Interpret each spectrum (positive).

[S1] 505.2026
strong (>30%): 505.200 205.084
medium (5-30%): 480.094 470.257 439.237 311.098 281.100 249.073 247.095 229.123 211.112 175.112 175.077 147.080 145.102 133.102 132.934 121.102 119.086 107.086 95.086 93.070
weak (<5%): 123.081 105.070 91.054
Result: Fragments with one fitting formula: 145.102 C11H13+, 133.102 C10H13+, 123.081 C8H11O+, 121.102 C9H13+, 119.086 C9H11+, 107.086 C8H11+, 105.070 C8H9+, 95.086 C7H11+, 93.070 C7H9+, 91.054 C7H7+. Retention 332 s.

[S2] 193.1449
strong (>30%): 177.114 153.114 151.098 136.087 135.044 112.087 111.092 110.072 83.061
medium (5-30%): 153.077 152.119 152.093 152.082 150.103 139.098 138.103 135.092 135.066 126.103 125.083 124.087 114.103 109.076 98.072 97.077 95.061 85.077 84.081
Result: Best ion formula, uncertain: C10H17N4+. (p = 0.81). Retention 805 s.
Peaks: m/z 83.061 C4H7N2+ (C6H10N2 lost) | m/z 84.081 C5H10N+ (C5H7N3 lost) | m/z 85.077 C4H9N2+ (C6H8N2 lost) | m/z 95.061 C5H7N2+ (C5H10N2 lost) | m/z 97.077 C5H9N2+ (C5H8N2 lost) | m/z 98.072 C4H8N3+ (C6H9N lost) | m/z 109.076 C6H9N2+ (C4H8N2 lost) | m/z 110.072 C5H8N3+ (C5H9N lost) | m/z 111.092 C6H11N2+ (C4H6N2 lost) | m/z 112.087 C5H10N3+ (C5H7N lost) | m/z 114.103 C5H12N3+ (C5H5N lost) | m/z 124.087 C6H10N3+ (C4H7N lost) | m/z 125.083 C5H9N4+ (C5H8 lost) | m/z 126.103 C6H12N3+ (C4H5N lost) | m/z 135.066 C6H7N4+ (C4H10 lost) | m/z 135.092 C8H11N2+ (C2H6N2 lost) | m/z 136.087 C7H10N3+ (C3H7N lost) | m/z 138.103 C7H12N3+ (C3H5N lost) | m/z 139.098 C6H11N4+ (C4H6 lost) | m/z 150.103 C8H12N3+ (C2H5N lost) | m/z 151.098 C7H11N4+ (C3H6 lost) | m/z 152.119 C8H14N3+ (C2H3N lost) | m/z 153.114 C7H13N4+ (C3H4 lost)

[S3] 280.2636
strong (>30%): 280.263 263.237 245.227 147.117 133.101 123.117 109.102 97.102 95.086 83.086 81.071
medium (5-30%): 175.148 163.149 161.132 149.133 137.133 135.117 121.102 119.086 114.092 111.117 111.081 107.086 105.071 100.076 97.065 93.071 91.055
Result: Probably FA 18:2 amide, C18H33NO, as [M+H]+. (p = 0.78). Retention 487 s.
Peaks: m/z 81.071 C6H9+ (C12H25NO lost) | m/z 83.086 C6H11+ (C12H23NO lost) | m/z 91.055 C7H7+ (C11H27NO lost) | m/z 93.071 C7H9+ (C11H25NO lost) | m/z 95.086 C7H11+ (C11H23NO lost) | m/z 97.065 C6H9O+ (C12H25N lost) | m/z 97.102 C7H13+ (C11H21NO lost) | m/z 100.076 C5H10NO+ (C13H24 lost) | m/z 105.071 C8H9+ (C10H25NO lost) | m/z 107.086 C8H11+ (C10H23NO lost) | m/z 109.102 C8H13+ (C10H21NO lost) | m/z 111.081 C7H11O+ (C11H23N lost) | m/z 111.117 C8H15+ (C10H19NO lost) | m/z 114.092 C6H12NO+ (C12H22 lost) | m/z 119.086 C9H11+ (C9H23NO lost) | m/z 121.102 C9H13+ (C9H21NO lost) | m/z 123.117 C9H15+ (C9H19NO lost) | m/z 133.101 C10H13+ (C8H21NO lost) | m/z 135.117 C10H15+ (C8H19NO lost) | m/z 137.133 C10H17+ (C8H17NO lost) | m/z 147.117 C11H15+ (C7H19NO lost) | m/z 149.133 C11H17+ (C7H17NO lost) | m/z 163.149 C12H19+ (C6H15NO lost) | m/z 245.227 C18H29+ (H2O + NH3 lost) | m/z 263.237 C18H31O+ (NH3 lost) | m/z 280.263 precursor

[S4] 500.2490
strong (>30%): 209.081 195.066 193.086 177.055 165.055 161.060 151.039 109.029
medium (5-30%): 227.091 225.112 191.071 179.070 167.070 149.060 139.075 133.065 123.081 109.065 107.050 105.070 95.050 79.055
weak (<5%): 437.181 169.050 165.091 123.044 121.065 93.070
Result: Best ion formula, uncertain: C22H39NNaO10+. Another ion of the same compound would help confirm this. (p = 0.60). Retention 331 s.
Peaks: m/z 79.055 C6H7+ | m/z 95.050 C6H7O+ | m/z 105.070 C8H9+ | m/z 107.050 C7H7O+ | m/z 109.029 C6H5O2+ | m/z 109.065 C7H9O+ | m/z 123.044 C7H7O2+ | m/z 123.081 C8H11O+ | m/z 133.065 C9H9O+ | m/z 139.075 C8H11O2+ | m/z 149.060 C9H9O2+ | m/z 151.039 C8H7O3+ | m/z 161.060 C10H9O2+ | m/z 165.055 C9H9O3+ | m/z 167.070 C9H11O3+ | m/z 177.055 C10H9O3+ | m/z 179.070 C10H11O3+ | m/z 191.071 C11H11O3+ | m/z 193.086 C11H13O3+ | m/z 195.066 C10H11O4+ | m/z 209.081 C11H13O4+ | m/z 225.112 C12H17O4+ | m/z 227.091 C9H16NaO5+

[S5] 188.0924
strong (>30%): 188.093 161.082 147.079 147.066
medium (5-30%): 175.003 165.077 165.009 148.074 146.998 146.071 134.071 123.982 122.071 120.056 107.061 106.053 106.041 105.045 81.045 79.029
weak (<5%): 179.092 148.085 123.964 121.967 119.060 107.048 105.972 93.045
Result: Losses from the precursor: HCN to 161.082. Fragments with one fitting formula: 146.071 C8H8N3+, 122.071 C6H8N3+, 120.056 C6H6N3+, 107.061 C6H7N2+, 105.045 C6H5N2+, 93.045 C5H5N2+, 81.045 C4H5N2+, 79.029 C4H3N2+. Retention 683 s.

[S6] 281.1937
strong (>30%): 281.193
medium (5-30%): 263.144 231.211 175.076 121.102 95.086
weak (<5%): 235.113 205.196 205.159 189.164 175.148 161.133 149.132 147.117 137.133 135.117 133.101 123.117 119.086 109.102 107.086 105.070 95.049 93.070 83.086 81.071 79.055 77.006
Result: Fragments with one fitting formula: 161.133 C12H17+, 149.132 C11H17+, 147.117 C11H15+, 137.133 C10H17+, 135.117 C10H15+, 133.101 C10H13+, 123.117 C9H15+, 121.102 C9H13+, 119.086 C9H11+, 109.102 C8H13+, 107.086 C8H11+, 105.070 C8H9+, 95.086 C7H11+, 93.070 C7H9+, 83.086 C6H11+, 81.071 C6H9+, 79.055 C6H7+. Retention 367 s.

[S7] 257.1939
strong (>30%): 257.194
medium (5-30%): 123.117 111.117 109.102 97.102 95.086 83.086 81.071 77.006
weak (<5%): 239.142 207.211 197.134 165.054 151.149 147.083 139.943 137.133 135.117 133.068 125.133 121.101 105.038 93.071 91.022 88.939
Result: Ion C15H29OS+, likely [M+H]+ of C15H28OS; structure open. (p = 0.89). Retention 363 s.
Peaks: m/z 77.006 C2H5OS+ (C13H24 lost) | m/z 81.071 C6H9+ (C9H20OS lost) | m/z 83.086 C6H11+ (C9H18OS lost) | m/z 91.022 C3H7OS+ (C12H22 lost) | m/z 93.071 C7H9+ (C8H20OS lost) | m/z 95.086 C7H11+ (C8H18OS lost) | m/z 97.102 C7H13+ (C8H16OS lost) | m/z 105.038 C4H9OS+ (C11H20 lost) | m/z 109.102 C8H13+ (C7H16OS lost) | m/z 111.117 C8H15+ (C7H14OS lost) | m/z 121.101 C9H13+ (C6H16OS lost) | m/z 123.117 C9H15+ (C6H14OS lost) | m/z 125.133 C9H17+ (C6H12OS lost) | m/z 133.068 C6H13OS+ (C9H16 lost) | m/z 135.117 C10H15+ (C5H14OS lost) | m/z 137.133 C10H17+ (C5H12OS lost) | m/z 151.149 C11H19+ (C4H10OS lost) | m/z 207.211 C15H27+ (H2OS lost) | m/z 257.194 precursor

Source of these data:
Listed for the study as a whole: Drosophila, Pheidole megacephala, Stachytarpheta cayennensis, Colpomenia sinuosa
Acquired on: Q Exactive
Latitude and longitude as deposited: 21.59 N, 157.96 W
Extract: methanol (100%)
Material: seawater dissolved organic matter
Method: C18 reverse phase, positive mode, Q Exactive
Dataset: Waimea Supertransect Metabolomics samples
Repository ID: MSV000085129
